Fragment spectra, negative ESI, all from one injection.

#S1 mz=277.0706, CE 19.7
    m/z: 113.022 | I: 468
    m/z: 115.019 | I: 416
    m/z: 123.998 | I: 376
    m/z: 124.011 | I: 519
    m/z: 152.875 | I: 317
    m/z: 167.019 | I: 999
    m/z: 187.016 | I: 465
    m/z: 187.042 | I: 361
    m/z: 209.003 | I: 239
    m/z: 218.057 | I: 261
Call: Neutral losses: C6H10O5 to 115.019. No formula scored well. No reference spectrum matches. tR 1.2 min.

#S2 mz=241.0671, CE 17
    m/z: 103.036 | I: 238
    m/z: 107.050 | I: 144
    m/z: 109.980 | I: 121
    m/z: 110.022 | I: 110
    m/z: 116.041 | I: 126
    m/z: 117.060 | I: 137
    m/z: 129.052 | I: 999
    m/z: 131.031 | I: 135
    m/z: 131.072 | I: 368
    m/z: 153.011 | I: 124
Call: No formula scored well. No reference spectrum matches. tR 1.3 min.

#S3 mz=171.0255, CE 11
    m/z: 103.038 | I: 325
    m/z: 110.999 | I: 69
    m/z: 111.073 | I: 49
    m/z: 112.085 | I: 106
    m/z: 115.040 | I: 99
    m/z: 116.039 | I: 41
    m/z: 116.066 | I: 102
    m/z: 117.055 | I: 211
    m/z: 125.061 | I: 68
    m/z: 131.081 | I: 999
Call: No formula scored well. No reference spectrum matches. tR 1.3 min.

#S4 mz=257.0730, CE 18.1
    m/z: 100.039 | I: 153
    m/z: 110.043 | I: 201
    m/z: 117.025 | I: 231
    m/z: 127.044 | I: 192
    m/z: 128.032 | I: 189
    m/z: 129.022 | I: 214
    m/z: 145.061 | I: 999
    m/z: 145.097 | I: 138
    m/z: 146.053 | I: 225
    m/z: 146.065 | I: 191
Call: Neutral losses: C5H7NO3 to 128.032. Fragments with one fitting formula: 145.097 C6H13N2O2-, 145.061 C5H9N2O3-, 100.039 C4H6NO2-. No formula scored well. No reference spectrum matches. tR 1.3 min.

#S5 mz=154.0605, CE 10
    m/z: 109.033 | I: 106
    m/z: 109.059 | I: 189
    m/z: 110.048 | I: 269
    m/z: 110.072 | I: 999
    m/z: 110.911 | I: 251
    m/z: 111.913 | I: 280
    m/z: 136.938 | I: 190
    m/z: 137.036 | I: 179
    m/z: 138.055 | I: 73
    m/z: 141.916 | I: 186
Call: Neutral losses: CO2 to 110.072. Formula candidates: C6H8N3O2-, score 0.83. Top candidate: [M-H]- of C6H9N3O2. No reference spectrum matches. tR 1.3 min.

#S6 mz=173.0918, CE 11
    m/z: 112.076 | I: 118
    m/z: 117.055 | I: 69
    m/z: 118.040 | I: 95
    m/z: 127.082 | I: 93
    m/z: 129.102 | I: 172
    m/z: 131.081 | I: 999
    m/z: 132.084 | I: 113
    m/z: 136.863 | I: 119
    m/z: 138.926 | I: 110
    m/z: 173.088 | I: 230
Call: Tentatively N-Alpha-Acetyl-Ornithine, CC(=O)NC(CCCN)C(=O)O (C7H14N2O3, [M-H]-). Likely class: Carboxylic acids and derivatives. tR 1.3 min.
Peaks:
- 112.076: C6H10NO- (CH3NO2 lost)
- 117.055: C5H9O3- (C2H4N2 lost)
- 129.102: C6H13N2O- (CO2 lost)
- 131.081: C5H11N2O2- (C2H2O lost)
Ranked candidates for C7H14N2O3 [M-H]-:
- 0.57 N-Alpha-Acetyl-Ornithine, CC(=O)NC(CCCN)C(=O)O
- 0.43 other

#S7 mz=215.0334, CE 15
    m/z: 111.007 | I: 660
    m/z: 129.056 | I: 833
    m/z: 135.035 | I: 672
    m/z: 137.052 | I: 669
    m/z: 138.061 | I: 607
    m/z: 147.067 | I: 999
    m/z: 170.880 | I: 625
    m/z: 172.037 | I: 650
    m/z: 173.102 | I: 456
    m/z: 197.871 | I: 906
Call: Tentative composition C12H7O4-. Much of the strong signal is not assigned to this ion. tR 1.4 min.

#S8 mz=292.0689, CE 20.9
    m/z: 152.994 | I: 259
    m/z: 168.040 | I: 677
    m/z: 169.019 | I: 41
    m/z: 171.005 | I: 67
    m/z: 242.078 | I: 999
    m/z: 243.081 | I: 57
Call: Fragments with one fitting formula: 168.040 C6H6N3O3-. Formula candidates: C10H15ClN3O5-, score 0.09. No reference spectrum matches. tR 2.0 min.

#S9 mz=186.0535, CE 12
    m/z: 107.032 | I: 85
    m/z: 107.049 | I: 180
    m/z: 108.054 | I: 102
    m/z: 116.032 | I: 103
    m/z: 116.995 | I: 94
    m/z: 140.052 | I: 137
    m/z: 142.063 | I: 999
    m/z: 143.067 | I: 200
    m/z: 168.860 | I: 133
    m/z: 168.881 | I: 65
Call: Composition C11H8NO2-; not identified further. This scan alone may not settle the call. tR 3.1 min.

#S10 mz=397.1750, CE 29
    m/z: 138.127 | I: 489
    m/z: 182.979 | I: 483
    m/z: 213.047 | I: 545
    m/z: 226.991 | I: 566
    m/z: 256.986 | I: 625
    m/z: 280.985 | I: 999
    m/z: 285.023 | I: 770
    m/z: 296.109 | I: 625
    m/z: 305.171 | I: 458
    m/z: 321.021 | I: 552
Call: Fragments with one fitting formula: 138.127 C9H16N-. No formula scored well. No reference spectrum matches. tR 4.6 min.

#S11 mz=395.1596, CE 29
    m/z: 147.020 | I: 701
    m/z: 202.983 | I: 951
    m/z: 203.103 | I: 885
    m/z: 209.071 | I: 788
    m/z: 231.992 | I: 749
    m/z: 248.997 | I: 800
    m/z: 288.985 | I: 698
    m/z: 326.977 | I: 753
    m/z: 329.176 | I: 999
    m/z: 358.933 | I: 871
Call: Tentative composition C21H28ClO5-. Much of the strong signal is not assigned to this ion. tR 5.0 min.

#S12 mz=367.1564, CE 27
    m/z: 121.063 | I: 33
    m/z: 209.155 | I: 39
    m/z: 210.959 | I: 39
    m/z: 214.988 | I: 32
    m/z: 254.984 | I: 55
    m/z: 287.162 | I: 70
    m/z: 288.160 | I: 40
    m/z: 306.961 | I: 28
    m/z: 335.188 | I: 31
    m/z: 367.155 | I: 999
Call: No formula scored well. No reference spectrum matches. tR 5.1 min.

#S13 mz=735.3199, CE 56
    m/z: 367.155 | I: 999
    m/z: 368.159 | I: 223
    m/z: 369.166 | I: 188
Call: Possibly a dimer of the ion at 367.155. Formula candidates: C39H51N4O6S2-, score 0.16. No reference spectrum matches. tR 5.6 min.

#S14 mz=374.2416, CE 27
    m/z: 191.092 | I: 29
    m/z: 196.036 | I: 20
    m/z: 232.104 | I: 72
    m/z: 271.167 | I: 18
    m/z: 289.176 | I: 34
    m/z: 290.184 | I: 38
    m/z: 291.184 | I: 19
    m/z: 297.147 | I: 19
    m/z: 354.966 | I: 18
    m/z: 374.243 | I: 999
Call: Tentative composition C21H32N3O3-. This ion alone may not settle the call. tR 5.8 min.

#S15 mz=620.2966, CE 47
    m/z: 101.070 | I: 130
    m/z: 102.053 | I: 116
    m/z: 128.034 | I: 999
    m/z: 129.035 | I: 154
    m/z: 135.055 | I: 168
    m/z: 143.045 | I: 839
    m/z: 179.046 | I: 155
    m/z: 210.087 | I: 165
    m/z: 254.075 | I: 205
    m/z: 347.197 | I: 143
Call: Fragments with one fitting formula: 143.045 C5H7N2O3-, 128.034 C5H6NO3-. No formula scored well. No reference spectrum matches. tR 6.5 min.

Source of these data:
Species: Homo sapiens
Acquired on: Agilent 6550 QTOF
Method: RPLC negative mode
Material: follicular fluid
Run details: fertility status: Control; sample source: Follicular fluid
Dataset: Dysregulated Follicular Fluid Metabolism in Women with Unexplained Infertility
